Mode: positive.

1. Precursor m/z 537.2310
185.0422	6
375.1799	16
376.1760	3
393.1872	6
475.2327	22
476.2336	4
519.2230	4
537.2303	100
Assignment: Tentative composition C25H38NaO11+. A better scan would help confirm this. Elutes at 256 s.

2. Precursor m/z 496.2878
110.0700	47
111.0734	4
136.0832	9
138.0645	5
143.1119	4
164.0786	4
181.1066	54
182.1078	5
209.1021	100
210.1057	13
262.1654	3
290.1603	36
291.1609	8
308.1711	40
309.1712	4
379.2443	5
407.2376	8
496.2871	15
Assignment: Likely formula C22H37N7O6 ([M+H]+, ion C22H38N7O6+). Elutes at 34 s.
Ranked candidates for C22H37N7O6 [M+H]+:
15% CC(NC(=O)C(NC(=O)C(NC(=O)C(C)NC(=O)C(N)Cc1cnc[nH]1)C(C)C)C(C)C)C(=O)O (in silico)
85% none of these
Fragment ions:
m/z 110.0700 C5H8N3+
m/z 138.0645 C6H8N3O+
m/z 290.1603 C14H20N5O2+
m/z 379.2443 C18H31N6O3+
m/z 407.2376 C19H31N6O4+ (C3H7NO2 lost)
m/z 496.2871 C22H38N7O6+ (precursor)

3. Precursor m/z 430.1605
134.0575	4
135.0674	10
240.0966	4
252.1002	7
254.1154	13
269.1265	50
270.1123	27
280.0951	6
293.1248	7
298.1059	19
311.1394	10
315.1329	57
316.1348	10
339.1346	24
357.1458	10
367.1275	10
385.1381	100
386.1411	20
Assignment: Likely formula C21H23N3O7 ([M+H]+, ion C21H24N3O7+). Elutes at 91 s.
Ranked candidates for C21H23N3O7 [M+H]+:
48% NC1Cc2ccc(O)c(c2)Oc2ccc(cc2)CC(C(=O)O)NC(=O)C(CO)NC1=O
9% NC1Cc2cc(ccc2O)-c2ccc(O)c(c2)CC(C(=O)O)NC(=O)C(CO)NC1=O
43% none of these
Fragment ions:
m/z 135.0674 C8H9NO+•
m/z 240.0966 C10H14N3O4+
m/z 252.1002 C16H14NO2+
m/z 254.1154 C16H16NO2+
m/z 269.1265 C16H17N2O2+
m/z 270.1123 C16H16NO3+
m/z 280.0951 C17H14NO3+
m/z 293.1248 C18H17N2O2+
m/z 298.1059 C17H16NO4+
m/z 311.1394 C18H19N2O3+
m/z 315.1329 C17H19N2O4+
m/z 367.1275 C20H19N2O5+ (CH5NO2 lost)
m/z 385.1381 C20H21N2O6+ (CH3NO lost)

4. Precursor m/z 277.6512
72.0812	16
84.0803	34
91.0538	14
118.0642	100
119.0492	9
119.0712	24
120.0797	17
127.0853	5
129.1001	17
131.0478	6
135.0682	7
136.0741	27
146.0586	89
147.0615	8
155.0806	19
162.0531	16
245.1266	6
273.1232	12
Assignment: By mass alone: 72.0812 C4H10N+. Elutes at 205 s.

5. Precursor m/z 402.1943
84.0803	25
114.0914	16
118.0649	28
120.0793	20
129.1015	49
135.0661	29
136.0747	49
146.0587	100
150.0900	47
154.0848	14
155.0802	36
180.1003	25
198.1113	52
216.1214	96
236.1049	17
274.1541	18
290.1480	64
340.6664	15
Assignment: By mass alone: 118.0649 C8H8N+, 114.0914 C6H12NO+, 84.0803 C5H10N+. Elutes at 192 s.

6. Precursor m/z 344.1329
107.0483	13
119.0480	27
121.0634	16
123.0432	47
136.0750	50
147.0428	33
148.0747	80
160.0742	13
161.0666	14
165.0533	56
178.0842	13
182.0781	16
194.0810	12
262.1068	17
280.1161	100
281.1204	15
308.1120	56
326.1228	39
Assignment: Likely N-Fructosyl tyrosine, O=C(O)C(Cc1ccc(O)cc1)NCC1(O)OC(CO)C(O)C1O or a close isomer (C15H21NO8, [M+H]+). Class: Carboxylic acids and derivatives. Elutes at 21 s.
Ranked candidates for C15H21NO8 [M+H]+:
16% N-(1-deoxy-fructopyranos-1-yl)-tyrosine betaine, O=C(O)C(Cc1ccc(O)cc1)NCC1(O)OCC(O)C(O)C1O
16% N-Fructosyl tyrosine, O=C(O)C(Cc1ccc(O)cc1)NCC1(O)OC(CO)C(O)C1O
4% O=C(O)C(Cc1ccc(O)cc1)NCC(=O)C(O)C(O)C(O)CO
64% none of these
Fragment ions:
m/z 107.0483 C7H7O+
m/z 119.0480 C8H7O+
m/z 121.0634 C8H9O+
m/z 123.0432 C7H7O2+
m/z 136.0750 C8H10NO+
m/z 147.0428 C9H7O2+
m/z 148.0747 C9H10NO+
m/z 160.0742 C10H10NO+
m/z 165.0533 C9H9O3+
m/z 178.0842 C10H12NO2+
m/z 194.0810 C10H12NO3+
m/z 262.1068 C14H16NO4+ (CH6O4 lost)
m/z 280.1161 C14H18NO5+ (CH2O2 + H2O lost)
m/z 308.1120 C15H18NO6+ (2 H2O lost)
m/z 326.1228 C15H20NO7+ (H2O lost)

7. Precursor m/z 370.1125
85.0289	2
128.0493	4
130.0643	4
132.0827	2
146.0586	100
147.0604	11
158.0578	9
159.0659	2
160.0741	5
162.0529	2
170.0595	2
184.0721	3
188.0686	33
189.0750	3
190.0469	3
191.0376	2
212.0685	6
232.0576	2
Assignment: Likely formula C16H19NO9 ([M+H]+, ion C16H20NO9+). Elutes at 34 s.
Ranked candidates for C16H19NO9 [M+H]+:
9% O=C(O)CC1(O)C(=O)N(C2OC(CO)C(O)C(O)C2O)c2ccccc21
5% O=C(O)CC1(OC2OC(CO)C(O)C(O)C2O)C(=O)Nc2ccccc21
86% none of these
Fragment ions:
m/z 146.0586 C9H8NO+
m/z 158.0578 C10H8NO+
m/z 160.0741 C10H10NO+
m/z 188.0686 C11H10NO2+
m/z 212.0685 C13H10NO2+

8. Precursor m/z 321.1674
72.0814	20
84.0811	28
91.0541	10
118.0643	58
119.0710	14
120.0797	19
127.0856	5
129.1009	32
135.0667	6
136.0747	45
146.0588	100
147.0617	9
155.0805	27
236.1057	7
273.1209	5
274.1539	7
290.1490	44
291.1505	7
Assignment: By mass alone: 120.0797 C8H10N+, 118.0643 C8H8N+, 91.0541 C7H7+, 84.0811 C5H10N+, 72.0814 C4H10N+. Elutes at 196 s.

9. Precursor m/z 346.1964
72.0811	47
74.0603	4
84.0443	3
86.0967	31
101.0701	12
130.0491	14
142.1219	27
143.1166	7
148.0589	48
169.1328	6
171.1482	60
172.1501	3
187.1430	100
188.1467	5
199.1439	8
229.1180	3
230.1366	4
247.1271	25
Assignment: Tentative composition C15H28N3O6+. The call may need more than this one scan. Elutes at 27 s.
Fragment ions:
m/z 72.0811 C4H10N+
m/z 74.0603 C3H8NO+
m/z 86.0967 C5H12N+
m/z 101.0701 C4H9N2O+
m/z 130.0491 C5H8NO3+
m/z 142.1219 C8H16NO+
m/z 143.1166 C7H15N2O+
m/z 148.0589 C5H10NO4+
m/z 169.1328 C9H17N2O+
m/z 171.1482 C9H19N2O+
m/z 187.1430 C9H19N2O2+
m/z 199.1439 C10H19N2O2+
m/z 247.1271 C10H19N2O5+ (C5H9NO lost)

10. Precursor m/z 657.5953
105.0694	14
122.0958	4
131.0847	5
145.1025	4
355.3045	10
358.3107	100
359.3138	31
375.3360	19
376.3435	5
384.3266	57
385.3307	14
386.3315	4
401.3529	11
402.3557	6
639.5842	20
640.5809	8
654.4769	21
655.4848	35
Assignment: Tentative composition C42H77N2O3+. Elutes at 633 s.
Fragment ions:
m/z 105.0694 C8H9+
m/z 131.0847 C10H11+
m/z 358.3107 C24H40NO+
m/z 375.3360 C24H43N2O+
m/z 384.3266 C26H42NO+
m/z 401.3529 C26H45N2O+

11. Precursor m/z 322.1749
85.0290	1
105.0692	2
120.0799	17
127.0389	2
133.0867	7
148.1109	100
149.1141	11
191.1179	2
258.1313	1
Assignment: By mass alone: 148.1109 C10H14N+, 120.0799 C8H10N+. Tentative formulas, best first: C16H24N3O4+ (score 0.23, explains 96%). Elutes at 37 s.

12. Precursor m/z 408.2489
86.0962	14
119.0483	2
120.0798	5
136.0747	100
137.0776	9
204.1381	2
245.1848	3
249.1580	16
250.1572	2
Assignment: [M+H]+ of C21H33N3O5; a weak lead is Tyr-Leu-Ile, CCC(C)C(NC(=O)C(CC(C)C)NC(=O)C(N)Cc1ccc(O)cc1)C(=O)O or something close to it. Elutes at 229 s.
Ranked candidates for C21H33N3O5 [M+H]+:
4% Tyr-Leu-Leu, CC(C)CC(NC(=O)C(CC(C)C)NC(=O)C(N)Cc1ccc(O)cc1)C(=O)O
4% Tyr-Leu-Ile, CCC(C)C(NC(=O)C(CC(C)C)NC(=O)C(N)Cc1ccc(O)cc1)C(=O)O
3% Neurotensin 11-13, CCC(C)C(NC(=O)C(N)Cc1ccc(O)cc1)C(=O)NC(CC(C)C)C(=O)O
3% Leu-Tyr-Ile, CCC(C)C(NC(=O)C(Cc1ccc(O)cc1)NC(=O)C(N)CC(C)C)C(=O)O
86% none of these
Fragment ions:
m/z 86.0962 C5H12N+
m/z 120.0798 C8H10N+
m/z 136.0747 C8H10NO+
m/z 249.1580 C14H21N2O2+

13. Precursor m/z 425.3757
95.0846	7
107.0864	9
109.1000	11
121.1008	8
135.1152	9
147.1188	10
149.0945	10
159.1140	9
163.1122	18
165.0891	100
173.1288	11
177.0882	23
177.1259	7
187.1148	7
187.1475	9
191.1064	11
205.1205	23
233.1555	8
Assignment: By mass alone: 121.1008 C9H13+, 109.1000 C8H13+, 95.0846 C7H11+. Tentative formulas, best first: C25H49N2O3+ (score 0.09, explains 59%). Elutes at 641 s.

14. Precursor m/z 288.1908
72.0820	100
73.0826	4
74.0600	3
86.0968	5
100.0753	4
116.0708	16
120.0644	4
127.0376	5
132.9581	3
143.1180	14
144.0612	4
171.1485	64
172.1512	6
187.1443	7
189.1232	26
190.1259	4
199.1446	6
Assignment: Likely formula C13H25N3O4 ([M+H]+, ion C13H26N3O4+). Elutes at 31 s.
Ranked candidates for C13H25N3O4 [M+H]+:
27% Val-Val-Ala, CC(NC(=O)C(NC(=O)C(N)C(C)C)C(C)C)C(=O)O
7% Val-Ala-Val, CC(NC(=O)C(N)C(C)C)C(=O)NC(C(=O)O)C(C)C
66% none of these
Fragment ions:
m/z 86.0968 C5H12N+
m/z 100.0753 C5H10NO+
m/z 116.0708 C5H10NO2+
m/z 120.0644 C4H10NO3+
m/z 127.0376 C6H7O3+
m/z 143.1180 C7H15N2O+
m/z 171.1485 C9H19N2O+
m/z 187.1443 C9H19N2O2+
m/z 189.1232 C8H17N2O3+ (C5H9NO lost)

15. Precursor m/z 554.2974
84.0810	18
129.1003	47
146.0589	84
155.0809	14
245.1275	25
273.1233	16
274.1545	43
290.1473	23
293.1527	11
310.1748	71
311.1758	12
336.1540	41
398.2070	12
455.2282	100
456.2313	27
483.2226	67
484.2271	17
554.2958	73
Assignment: Tentative composition C29H40N5O6+. Elutes at 206 s.
Fragment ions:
m/z 84.0810 C5H10N+
m/z 146.0589 C9H8NO+
m/z 155.0809 C7H11N2O2+
m/z 245.1275 C14H17N2O2+
m/z 273.1233 C15H17N2O3+
m/z 290.1473 C15H20N3O3+
m/z 293.1527 C20H21O2+
m/z 310.1748 C15H24N3O4+
m/z 336.1540 C16H22N3O5+
m/z 483.2226 C25H31N4O6+ (C4H9N lost)
m/z 554.2958 C29H40N5O6+ (precursor)

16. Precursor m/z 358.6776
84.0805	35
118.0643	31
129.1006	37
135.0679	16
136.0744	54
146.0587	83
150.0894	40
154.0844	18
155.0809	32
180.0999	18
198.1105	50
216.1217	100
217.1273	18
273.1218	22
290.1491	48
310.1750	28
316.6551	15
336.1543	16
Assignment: By mass alone: 118.0643 C8H8N+, 84.0805 C5H10N+. Elutes at 201 s.

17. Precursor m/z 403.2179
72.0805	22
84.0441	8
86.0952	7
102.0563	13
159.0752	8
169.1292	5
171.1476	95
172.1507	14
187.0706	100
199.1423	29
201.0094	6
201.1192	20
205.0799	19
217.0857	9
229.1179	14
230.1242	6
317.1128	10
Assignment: Likely formula C17H30N4O7 ([M+H]+, ion C17H31N4O7+). Elutes at 26 s.
Fragment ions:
m/z 72.0805 C4H10N+
m/z 84.0441 C4H6NO+
m/z 86.0952 C5H12N+
m/z 159.0752 C6H11N2O3+
m/z 171.1476 C9H19N2O+
m/z 187.0706 C7H11N2O4+
m/z 199.1423 C10H19N2O2+
m/z 205.0799 C7H13N2O5+
m/z 217.0857 C13H13O3+
m/z 229.1179 C10H17N2O4+

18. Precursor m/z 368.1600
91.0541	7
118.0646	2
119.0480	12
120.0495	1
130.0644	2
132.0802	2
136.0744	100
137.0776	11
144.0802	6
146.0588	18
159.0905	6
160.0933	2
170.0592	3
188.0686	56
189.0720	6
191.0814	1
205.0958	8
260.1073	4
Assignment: Likely YW dipeptide, NC(Cc1ccc(O)cc1)C(=O)NC(Cc1c[nH]c2ccccc12)C(=O)O or a close isomer (C20H21N3O4, [M+H]+). Elutes at 197 s.
Ranked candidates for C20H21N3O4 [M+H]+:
74% YW dipeptide, NC(Cc1ccc(O)cc1)C(=O)NC(Cc1c[nH]c2ccccc12)C(=O)O
26% none of these
Fragment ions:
m/z 91.0541 C7H7+
m/z 119.0480 C8H7O+
m/z 136.0744 C8H10NO+
m/z 144.0802 C10H10N+
m/z 146.0588 C9H8NO+
m/z 159.0905 C10H11N2+
m/z 188.0686 C11H10NO2+
m/z 205.0958 C11H13N2O2+

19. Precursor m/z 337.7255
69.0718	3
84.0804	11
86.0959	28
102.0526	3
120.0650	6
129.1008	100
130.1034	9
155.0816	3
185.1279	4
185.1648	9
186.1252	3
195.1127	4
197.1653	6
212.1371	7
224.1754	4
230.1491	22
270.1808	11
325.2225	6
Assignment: By mass alone: 120.0650 C4H10NO3+, 86.0959 C5H12N+, 84.0804 C5H10N+. Elutes at 181 s.

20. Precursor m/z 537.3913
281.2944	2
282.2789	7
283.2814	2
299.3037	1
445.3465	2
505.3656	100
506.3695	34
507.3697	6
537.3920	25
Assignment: Tentative composition C33H54NaO4+. Elutes at 636 s.
Fragment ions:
m/z 505.3656 C32H50NaO3+ (CH4O lost)
m/z 537.3920 C33H54NaO4+ (precursor)

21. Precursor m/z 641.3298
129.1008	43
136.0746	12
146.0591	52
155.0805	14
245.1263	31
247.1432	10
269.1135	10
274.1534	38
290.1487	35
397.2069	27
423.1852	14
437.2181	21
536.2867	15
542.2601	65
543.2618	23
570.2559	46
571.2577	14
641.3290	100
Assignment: Likely formula C32H44N6O8 ([M+H]+, ion C32H45N6O8+). Elutes at 196 s.
Fragment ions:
m/z 129.1008 C6H13N2O+
m/z 136.0746 C8H10NO+
m/z 146.0591 C9H8NO+
m/z 155.0805 C7H11N2O2+
m/z 245.1263 C14H17N2O2+
m/z 247.1432 C14H19N2O2+
m/z 274.1534 C15H20N3O2+
m/z 290.1487 C15H20N3O3+
m/z 423.1852 C19H27N4O7+
m/z 536.2867 C29H38N5O5+
m/z 641.3290 C32H45N6O8+ (precursor)

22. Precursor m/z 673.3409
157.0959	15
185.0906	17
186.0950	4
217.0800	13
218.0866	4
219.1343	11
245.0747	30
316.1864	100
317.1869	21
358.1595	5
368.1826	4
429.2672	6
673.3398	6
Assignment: Composition C28H58KO15+; not identified further. Another ion of the same compound would help confirm this. Elutes at 238 s.

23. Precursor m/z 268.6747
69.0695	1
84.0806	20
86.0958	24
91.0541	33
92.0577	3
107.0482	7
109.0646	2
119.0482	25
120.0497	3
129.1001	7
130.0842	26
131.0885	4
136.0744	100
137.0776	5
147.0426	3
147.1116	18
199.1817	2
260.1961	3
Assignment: No confident match or formula. Elutes at 174 s.

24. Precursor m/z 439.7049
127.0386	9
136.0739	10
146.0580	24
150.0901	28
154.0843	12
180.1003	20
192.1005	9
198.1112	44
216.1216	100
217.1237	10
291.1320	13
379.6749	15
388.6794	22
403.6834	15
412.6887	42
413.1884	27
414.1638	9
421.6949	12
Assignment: Losses from the precursor: 2 H2O to 403.6834. Elutes at 200 s.

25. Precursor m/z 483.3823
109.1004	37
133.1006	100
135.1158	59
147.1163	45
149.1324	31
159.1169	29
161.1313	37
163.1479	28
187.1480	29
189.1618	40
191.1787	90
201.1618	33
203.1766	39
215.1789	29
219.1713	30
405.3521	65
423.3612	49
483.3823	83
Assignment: Tentative composition C32H51O3+. A better scan would help confirm this. Elutes at 584 s.
Fragment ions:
m/z 109.1004 C8H13+
m/z 133.1006 C10H13+
m/z 135.1158 C10H15+
m/z 147.1163 C11H15+
m/z 149.1324 C11H17+
m/z 159.1169 C12H15+
m/z 161.1313 C12H17+
m/z 163.1479 C12H19+
m/z 187.1480 C14H19+
m/z 189.1618 C14H21+
m/z 191.1787 C14H23+
m/z 201.1618 C15H21+
m/z 203.1766 C15H23+
m/z 215.1789 C16H23+
m/z 219.1713 C15H23O+
m/z 405.3521 C30H45+ (C2H6O3 lost)
m/z 423.3612 C30H47O+ (C2H4O2 lost)
m/z 483.3823 C32H51O3+ (precursor)

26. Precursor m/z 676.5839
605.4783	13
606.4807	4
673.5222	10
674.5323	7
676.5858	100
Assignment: Composition C40H79NNaO5+; not identified further. Another ion of the same compound would help confirm this. Elutes at 739 s.

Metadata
Source given for the study: food metagenome
MS platform: maXis
Run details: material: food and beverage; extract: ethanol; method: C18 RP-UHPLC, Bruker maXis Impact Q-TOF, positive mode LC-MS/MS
Title: Global Foodomics dataset 3500
Keywords: food
